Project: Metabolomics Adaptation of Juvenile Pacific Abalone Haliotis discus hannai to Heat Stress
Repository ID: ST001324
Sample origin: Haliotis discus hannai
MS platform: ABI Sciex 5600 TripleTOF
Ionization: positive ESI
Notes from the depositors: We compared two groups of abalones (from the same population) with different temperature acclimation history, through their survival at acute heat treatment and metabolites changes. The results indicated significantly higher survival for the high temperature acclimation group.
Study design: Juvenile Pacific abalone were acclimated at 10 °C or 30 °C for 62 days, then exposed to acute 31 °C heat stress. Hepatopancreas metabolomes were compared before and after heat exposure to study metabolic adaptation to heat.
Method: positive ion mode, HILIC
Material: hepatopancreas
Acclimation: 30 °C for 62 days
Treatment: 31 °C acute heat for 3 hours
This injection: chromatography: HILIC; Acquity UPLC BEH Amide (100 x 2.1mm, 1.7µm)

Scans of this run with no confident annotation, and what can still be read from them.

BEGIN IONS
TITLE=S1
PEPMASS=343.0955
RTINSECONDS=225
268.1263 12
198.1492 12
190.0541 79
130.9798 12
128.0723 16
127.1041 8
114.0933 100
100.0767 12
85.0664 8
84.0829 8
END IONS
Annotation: Small ions: 84.0829 C5H10N+.

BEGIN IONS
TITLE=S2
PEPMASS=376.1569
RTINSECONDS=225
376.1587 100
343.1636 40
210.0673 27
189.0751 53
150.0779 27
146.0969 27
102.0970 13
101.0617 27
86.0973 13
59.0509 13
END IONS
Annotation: Small ions: 101.0617 C5H9O2+, 86.0973 C5H12N+, 59.0509 C3H7O+. Commonly read as 86.0973 (leucine or isoleucine immonium), though other structures fit. Tentative formulas, best first: C20H26NO4S+ (79% of fragment height).

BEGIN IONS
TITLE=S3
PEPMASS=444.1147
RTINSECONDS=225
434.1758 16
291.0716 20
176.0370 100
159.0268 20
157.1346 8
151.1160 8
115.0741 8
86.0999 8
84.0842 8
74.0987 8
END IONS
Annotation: Tentative formulas, best first: C17H23N3O9P+ (52% of fragment height).
